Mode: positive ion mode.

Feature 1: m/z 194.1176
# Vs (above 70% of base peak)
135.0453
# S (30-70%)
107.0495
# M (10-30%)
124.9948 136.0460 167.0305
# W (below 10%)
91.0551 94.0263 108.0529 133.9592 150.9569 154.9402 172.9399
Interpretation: Composition C11H16NO2+; not identified further. A better scan would help confirm this. Retention 56 s.

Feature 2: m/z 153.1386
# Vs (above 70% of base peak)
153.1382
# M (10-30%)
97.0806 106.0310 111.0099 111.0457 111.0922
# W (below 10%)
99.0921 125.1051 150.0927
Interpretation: Composition C9H17N2+; not identified further. Retention 135 s.

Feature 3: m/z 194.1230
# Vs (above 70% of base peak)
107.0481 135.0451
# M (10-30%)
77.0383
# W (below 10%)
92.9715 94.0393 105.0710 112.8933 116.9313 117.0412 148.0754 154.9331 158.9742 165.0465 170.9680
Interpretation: Unassigned. Retention 190 s.

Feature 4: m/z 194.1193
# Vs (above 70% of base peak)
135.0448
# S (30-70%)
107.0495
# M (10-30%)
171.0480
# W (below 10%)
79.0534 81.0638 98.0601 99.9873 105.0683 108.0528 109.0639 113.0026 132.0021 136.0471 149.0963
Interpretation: Precursor loses C3H9N to 135.0448. Fragments with one fitting formula: 149.0963 C10H13O+, 107.0495 C7H7O+. Retention 199 s.

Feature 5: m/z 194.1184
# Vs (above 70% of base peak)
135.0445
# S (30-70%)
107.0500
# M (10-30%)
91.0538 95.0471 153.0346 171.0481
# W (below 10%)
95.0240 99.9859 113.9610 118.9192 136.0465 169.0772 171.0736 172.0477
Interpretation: Tentative composition C11H16NO2+. Estimated probability 0.89. Retention 204 s.
Peak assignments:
- 135.0445 C8H7O2+ (C3H9N lost)
- 107.0500 C7H7O+ (C4H9NO lost)
- 91.0538 C7H7+ (C4H9NO2 lost)

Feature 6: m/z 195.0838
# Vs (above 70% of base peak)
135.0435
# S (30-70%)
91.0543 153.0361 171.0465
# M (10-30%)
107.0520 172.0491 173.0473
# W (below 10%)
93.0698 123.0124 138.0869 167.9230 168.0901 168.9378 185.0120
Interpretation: Precursor loses C3H6 to 153.0361. Fragments with one fitting formula: 93.0698 C7H9+, 91.0543 C7H7+. Possible markers: 91.0543 (benzyl or tropylium). Retention 205 s.

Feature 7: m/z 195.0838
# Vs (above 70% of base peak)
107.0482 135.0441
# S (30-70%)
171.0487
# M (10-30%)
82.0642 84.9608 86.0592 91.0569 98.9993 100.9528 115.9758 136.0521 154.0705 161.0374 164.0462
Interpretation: Fragments with one fitting formula: 86.0592 C4H8NO+. Retention 206 s.

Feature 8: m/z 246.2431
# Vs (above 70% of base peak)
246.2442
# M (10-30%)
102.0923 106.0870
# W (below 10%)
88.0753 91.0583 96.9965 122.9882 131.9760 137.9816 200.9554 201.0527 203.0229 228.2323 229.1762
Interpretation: Composition C14H32NO2+; not identified further. Retention 214 s.

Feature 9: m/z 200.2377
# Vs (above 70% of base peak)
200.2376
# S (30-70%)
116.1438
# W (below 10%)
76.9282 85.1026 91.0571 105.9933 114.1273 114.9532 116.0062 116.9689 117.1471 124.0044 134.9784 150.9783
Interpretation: Tentative composition C13H30N+. Estimated probability 0.89. Retention 227 s.
Peak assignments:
- 200.2376 precursor
- 116.1438 C7H18N+ (C6H12 lost)
- 114.1273 C7H16N+ (C6H14 lost)

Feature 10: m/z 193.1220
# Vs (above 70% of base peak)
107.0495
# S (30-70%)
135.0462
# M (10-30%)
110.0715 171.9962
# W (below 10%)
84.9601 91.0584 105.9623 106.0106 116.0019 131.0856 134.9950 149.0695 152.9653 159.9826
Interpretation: Ion C12H17O2+, likely [M+H]+ of C12H16O2; structure open. Estimated probability 0.77. Retention 249 s.
Peak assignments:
- 131.0856 C10H11+ (C2H6O2 lost)
- 107.0495 C7H7O+ (C5H10O lost)

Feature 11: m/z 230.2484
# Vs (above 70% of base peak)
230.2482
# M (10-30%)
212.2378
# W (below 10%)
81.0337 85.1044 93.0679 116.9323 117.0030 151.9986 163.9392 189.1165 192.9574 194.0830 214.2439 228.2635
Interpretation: Tentative composition C14H32NO+. Retention 262 s.

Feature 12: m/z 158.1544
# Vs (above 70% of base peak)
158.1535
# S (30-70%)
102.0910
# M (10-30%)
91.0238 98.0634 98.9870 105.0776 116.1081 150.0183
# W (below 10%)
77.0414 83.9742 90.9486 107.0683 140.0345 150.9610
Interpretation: Tentative composition C9H20NO+. Retention 264 s.

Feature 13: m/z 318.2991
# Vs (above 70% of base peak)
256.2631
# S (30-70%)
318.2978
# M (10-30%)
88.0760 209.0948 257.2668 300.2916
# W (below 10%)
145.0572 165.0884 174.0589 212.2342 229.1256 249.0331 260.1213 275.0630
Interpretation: Tentative formulas, best first: C18H40NO3+ 0.39. Fragments with one fitting formula: 88.0760 C4H10NO+. Retention 264 s.

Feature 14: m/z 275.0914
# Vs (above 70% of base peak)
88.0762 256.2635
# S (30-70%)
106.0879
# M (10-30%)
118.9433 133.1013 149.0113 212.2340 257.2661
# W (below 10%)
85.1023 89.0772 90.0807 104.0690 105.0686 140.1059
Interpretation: Fragments with one fitting formula: 133.1013 C10H13+, 88.0762 C4H10NO+. Retention 264 s.

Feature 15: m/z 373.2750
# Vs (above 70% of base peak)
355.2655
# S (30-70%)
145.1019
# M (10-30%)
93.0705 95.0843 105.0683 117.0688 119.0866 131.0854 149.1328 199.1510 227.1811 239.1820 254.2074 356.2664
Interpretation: Composition C24H37O3+; not identified further. Retention 291 s.

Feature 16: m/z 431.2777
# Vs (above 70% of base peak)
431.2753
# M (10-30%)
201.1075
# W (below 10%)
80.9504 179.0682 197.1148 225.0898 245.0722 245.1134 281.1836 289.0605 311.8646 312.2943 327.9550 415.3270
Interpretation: Composition C24H40NaO5+; not identified further. A better scan would help confirm this. Retention 292 s.

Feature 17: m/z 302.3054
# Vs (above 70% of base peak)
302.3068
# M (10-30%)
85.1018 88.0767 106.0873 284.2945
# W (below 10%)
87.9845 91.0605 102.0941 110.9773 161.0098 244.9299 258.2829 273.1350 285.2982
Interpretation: Composition C18H40NO2+; not identified further. Retention 302 s.

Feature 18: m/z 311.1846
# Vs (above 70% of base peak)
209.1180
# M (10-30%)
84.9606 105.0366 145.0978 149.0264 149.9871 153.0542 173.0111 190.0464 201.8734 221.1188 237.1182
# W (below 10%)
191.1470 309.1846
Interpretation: Composition C17H27O5+; not identified further. A better scan would help confirm this. Retention 306 s.

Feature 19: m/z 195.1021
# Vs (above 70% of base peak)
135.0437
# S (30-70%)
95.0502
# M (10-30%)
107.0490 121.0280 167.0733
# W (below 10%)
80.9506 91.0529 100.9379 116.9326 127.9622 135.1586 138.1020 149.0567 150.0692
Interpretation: Ion C11H15O3+, likely [M+H]+ of C11H14O3; structure open. A better scan would help confirm this. Estimated probability 0.74. Retention 329 s.
Peak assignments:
- 135.0437 C8H7O2+ (C3H8O lost)
- 121.0280 C7H5O2+ (C4H10O lost)
- 107.0490 C7H7O+ (C4H8O2 lost)

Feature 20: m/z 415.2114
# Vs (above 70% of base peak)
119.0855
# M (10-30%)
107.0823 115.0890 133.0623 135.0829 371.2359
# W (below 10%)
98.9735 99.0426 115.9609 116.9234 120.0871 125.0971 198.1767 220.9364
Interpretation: Ion C24H31O6+, likely [M+H]+ of C24H30O6; structure open. Estimated probability 0.75. Retention 331 s.
Peak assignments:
- 119.0855 C9H11+

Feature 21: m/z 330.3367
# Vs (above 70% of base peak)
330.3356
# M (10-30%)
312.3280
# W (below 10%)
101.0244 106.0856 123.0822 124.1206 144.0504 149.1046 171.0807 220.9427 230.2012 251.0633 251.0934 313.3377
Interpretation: Tentative composition C20H44NO2+. Retention 342 s.

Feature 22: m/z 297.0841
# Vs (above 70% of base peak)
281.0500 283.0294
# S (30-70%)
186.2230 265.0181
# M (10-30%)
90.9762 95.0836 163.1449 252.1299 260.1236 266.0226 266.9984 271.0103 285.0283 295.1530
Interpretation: Likely siloxane background ion. A better scan would help confirm this. Estimated probability 0.89. Retention 356 s.

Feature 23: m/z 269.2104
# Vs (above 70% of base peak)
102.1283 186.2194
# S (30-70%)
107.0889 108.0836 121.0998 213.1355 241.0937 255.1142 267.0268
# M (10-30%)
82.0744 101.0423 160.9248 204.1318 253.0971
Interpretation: Fragments with one fitting formula: 102.1283 C6H16N+. Retention 357 s.

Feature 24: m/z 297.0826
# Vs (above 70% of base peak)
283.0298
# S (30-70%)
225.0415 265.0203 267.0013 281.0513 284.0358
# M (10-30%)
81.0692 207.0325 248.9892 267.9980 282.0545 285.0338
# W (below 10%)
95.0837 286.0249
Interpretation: Likely siloxane background ion. A better scan would help confirm this. Estimated probability 0.93. Retention 358 s.

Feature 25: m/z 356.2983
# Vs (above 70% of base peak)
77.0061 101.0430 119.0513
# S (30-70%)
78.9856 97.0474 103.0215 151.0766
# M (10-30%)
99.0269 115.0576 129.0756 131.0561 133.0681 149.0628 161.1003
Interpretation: Unknown. Retention 360 s.

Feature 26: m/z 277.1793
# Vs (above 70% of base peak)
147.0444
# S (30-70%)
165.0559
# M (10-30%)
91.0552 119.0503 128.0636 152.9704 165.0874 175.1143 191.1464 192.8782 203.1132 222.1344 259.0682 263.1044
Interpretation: Ion C17H25O3+, likely [M+H]+ of C17H24O3; structure open. Retention 362 s.

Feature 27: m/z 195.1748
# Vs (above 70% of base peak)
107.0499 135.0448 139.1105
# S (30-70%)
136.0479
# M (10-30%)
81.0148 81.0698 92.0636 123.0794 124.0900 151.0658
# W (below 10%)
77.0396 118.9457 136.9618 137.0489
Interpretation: Composition C13H23O+; not identified further. A better scan would help confirm this. Retention 369 s.

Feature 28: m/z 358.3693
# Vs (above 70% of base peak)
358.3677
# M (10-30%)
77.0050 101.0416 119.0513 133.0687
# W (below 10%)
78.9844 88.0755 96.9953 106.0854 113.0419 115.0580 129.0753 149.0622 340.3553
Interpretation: Tentative composition C22H48NO2+. A better scan would help confirm this. Retention 374 s.

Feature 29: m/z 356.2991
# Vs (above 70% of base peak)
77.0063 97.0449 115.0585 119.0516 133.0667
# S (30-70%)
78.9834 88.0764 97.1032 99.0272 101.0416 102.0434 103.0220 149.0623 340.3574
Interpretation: Fragments with one fitting formula: 88.0764 C4H10NO+. Retention 374 s.

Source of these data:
MS platform: maXis
Method: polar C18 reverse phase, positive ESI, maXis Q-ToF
Run type: blank
Title: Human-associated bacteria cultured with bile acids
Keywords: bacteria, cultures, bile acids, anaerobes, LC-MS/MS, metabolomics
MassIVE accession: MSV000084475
